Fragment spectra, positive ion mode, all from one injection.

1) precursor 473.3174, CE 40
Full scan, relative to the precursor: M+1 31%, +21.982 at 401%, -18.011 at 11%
418.2607:62 417.2554:857[C25H38O3P+] 362.1949:77 361.1927:974[C21H30O3P+] 336.9285:43 306.1333:46 305.1301:703[C17H22O3P+] 300.9568:41 250.0724:48 249.0676:999[C13H14O3P+] 213.9817:34 213.9457:112 213.9067:25 200.9525:431 173.0363:134[C7H10O3P+] 147.1174:32 91.0549:24 90.9773:45 64.9781:496 57.0707:258[C4H9+]
Identity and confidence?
Likely formula C29H45O3P ([M+H]+, ion C29H46O3P+). Estimated probability 0.89. RT = 651 s.
Chance of each structure for C29H45O3P [M+H]+: CC(C)(C)c1ccc(OP(C)(=O)Oc2ccc(C(C)(C)C)cc2C(C)(C)C)c(C(C)(C)C)c1, p=0.25 | bis(2,4-ditert-butylphenyl) methyl phosphite, COP(Oc1ccc(C(C)(C)C)cc1C(C)(C)C)Oc1ccc(C(C)(C)C)cc1C(C)(C)C, p=0.14 | Cc1cc(C(C)(C)C)c(OP(O)Oc2ccc(C(C)(C)C)cc2C(C)(C)C)c(C(C)(C)C)c1, p=0.11 | none of these, p=0.50

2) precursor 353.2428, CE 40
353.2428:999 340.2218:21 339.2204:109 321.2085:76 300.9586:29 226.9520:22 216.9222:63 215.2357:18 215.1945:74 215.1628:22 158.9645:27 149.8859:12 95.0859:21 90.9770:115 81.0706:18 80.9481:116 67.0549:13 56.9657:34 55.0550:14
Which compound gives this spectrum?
Small ions: 95.0859 C7H11+, 81.0706 C6H9+, 67.0549 C5H7+, 55.0550 C4H7+. No confident formula. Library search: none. The spectrum may be mixed. RT = 652 s

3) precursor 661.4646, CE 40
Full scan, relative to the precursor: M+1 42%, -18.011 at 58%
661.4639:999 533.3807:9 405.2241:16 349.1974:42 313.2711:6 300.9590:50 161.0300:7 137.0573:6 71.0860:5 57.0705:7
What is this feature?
Composition C37H66NaO8+; not identified further. RT = 652 s

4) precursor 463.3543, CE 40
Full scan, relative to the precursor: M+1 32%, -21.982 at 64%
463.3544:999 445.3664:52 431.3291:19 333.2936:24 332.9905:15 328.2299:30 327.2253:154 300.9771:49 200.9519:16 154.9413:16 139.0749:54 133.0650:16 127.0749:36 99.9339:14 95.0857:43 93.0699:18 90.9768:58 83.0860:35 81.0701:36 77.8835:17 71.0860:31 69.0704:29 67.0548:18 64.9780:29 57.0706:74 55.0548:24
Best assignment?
Composition C30H48NaO2+; not identified further. This ion alone may not settle the call. RT = 652 s

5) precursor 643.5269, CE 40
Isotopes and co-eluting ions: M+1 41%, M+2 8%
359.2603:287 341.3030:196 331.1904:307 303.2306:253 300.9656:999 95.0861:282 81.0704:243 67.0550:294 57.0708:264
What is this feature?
Composition C39H72NaO5+; not identified further. RT = 652 s

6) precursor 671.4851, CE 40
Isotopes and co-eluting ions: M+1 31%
671.4852:999[C39H68NaO7+ precursor] 393.2595:12 391.2458:9[C21H36NaO5+] 338.2396:8 337.2353:63[C18H34NaO4+] 335.2188:22[C18H32NaO4+] 303.3365:6 300.9542:35 147.1171:7[C11H15+] 109.1009:8[C8H13+] 95.0860:13[C7H11+] 93.0701:10[C7H9+] 81.0701:17[C6H9+] 67.0548:19[C5H7+] 51.9091:5
What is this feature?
Tentative composition C39H68NaO7+. Estimated probability 0.62. RT = 653 s

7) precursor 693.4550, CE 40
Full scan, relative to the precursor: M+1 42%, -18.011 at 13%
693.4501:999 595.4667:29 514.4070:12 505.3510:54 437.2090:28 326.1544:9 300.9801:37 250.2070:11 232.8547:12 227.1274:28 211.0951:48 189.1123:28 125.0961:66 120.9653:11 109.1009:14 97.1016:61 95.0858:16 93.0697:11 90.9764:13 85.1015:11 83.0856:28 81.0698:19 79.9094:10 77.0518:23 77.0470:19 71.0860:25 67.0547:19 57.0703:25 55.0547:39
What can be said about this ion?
Small ions: 109.1009 C8H13+, 97.1016 C7H13+, 95.0858 C7H11+, 93.0697 C7H9+, 85.1015 C6H13+, 83.0856 C6H11+, 81.0698 C6H9+, 71.0860 C5H11+, 67.0547 C5H7+, 57.0703 C4H9+, 55.0547 C4H7+. No confident formula. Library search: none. RT = 653 s

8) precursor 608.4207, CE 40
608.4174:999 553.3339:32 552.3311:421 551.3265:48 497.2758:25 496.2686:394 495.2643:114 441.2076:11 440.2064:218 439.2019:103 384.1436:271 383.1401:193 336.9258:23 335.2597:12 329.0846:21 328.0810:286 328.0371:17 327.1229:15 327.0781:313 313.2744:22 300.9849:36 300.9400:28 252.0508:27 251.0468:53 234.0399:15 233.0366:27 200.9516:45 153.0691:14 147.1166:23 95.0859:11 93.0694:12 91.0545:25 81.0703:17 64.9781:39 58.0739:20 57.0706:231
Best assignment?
Small ions: 147.1166 C11H15+, 91.0545 C7H7+, 57.0706 C4H9+. No confident formula. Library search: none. The spectrum may be mixed. RT = 653 s

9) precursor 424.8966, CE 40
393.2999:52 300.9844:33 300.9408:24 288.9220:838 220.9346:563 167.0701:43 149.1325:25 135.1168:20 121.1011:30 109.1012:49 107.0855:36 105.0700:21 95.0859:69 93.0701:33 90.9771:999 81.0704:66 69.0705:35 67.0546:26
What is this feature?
Small ions: 95.0859 C7H11+, 81.0704 C6H9+. No confident formula. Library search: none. The spectrum may be mixed. RT = 653 s

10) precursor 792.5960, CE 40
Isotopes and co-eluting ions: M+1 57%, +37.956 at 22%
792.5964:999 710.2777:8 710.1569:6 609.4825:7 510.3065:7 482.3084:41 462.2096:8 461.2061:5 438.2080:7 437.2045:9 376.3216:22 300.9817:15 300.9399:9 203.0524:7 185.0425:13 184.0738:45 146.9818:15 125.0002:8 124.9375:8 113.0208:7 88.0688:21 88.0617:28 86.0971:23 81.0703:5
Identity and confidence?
Small ions: 86.0971 C5H12N+, 81.0703 C6H9+. No confident formula. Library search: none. RT = 654 s

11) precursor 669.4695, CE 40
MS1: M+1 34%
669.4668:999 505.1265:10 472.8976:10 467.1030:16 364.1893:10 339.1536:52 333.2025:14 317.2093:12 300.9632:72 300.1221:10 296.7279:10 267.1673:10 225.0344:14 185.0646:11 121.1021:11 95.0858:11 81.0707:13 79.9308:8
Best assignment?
Small ions: 121.1021 C9H13+, 95.0858 C7H11+, 81.0707 C6H9+. No confident formula. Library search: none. RT = 654 s

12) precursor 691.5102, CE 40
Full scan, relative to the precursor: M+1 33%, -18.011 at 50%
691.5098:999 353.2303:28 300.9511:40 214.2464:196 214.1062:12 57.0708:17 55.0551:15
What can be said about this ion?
Small ions: 57.0708 C4H9+, 55.0551 C4H7+. No confident formula. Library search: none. RT = 654 s

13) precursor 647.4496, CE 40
647.4512:999[C36H64NaO8+ precursor] 639.0541:6 480.0231:5 391.2085:57[C20H32NaO6+] 336.1849:8 335.1830:209[C17H28NaO5+] 328.0338:5 313.2736:18[C19H37O3+] 300.9616:35 277.1826:5 276.7963:5 137.0600:15[C8H9O2+] 95.0858:10[C7H11+] 85.1018:12[C6H13+] 83.0860:7 81.0704:10[C6H9+] 71.9406:23 71.9356:29 71.9307:9 71.9264:7 71.9091:11 71.9043:10 71.0863:23[C5H11+] 67.0549:9[C5H7+] 57.0706:25[C4H9+] 57.0342:8
Which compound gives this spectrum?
Likely formula C36H64O8 ([M+Na]+, ion C36H64NaO8+). Estimated probability 0.72. The spectrum may be mixed. RT = 654 s

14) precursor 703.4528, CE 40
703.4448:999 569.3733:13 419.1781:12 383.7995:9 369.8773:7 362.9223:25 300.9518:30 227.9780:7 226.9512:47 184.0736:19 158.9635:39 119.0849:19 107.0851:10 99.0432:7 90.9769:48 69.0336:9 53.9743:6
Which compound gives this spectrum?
Small ions: 107.0851 C8H11+, 69.0336 C4H5O+. No confident formula. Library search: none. The spectrum may be mixed. RT = 654 s

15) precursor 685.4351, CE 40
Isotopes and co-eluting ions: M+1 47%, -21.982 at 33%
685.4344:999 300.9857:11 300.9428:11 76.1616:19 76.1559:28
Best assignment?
Composition C42H63NaO4P+; not identified further. This ion alone may not settle the call. RT = 655 s

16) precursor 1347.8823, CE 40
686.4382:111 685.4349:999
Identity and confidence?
Composition C84H126NaO8P2+; not identified further. This ion alone may not settle the call. Some main peaks are unassigned, so the spectrum may be mixed. RT = 655 s

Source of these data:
Source: Triticum aestivum
Mass spectrometer: Thermo Q Exactive HF-X Orbitrap
Sample: strain: Zhengmai 7698; extract: 80% methanol; material: grain; method: positive polarity, C18; cultivar: ZM7698; sample source: wheat grains
Dataset: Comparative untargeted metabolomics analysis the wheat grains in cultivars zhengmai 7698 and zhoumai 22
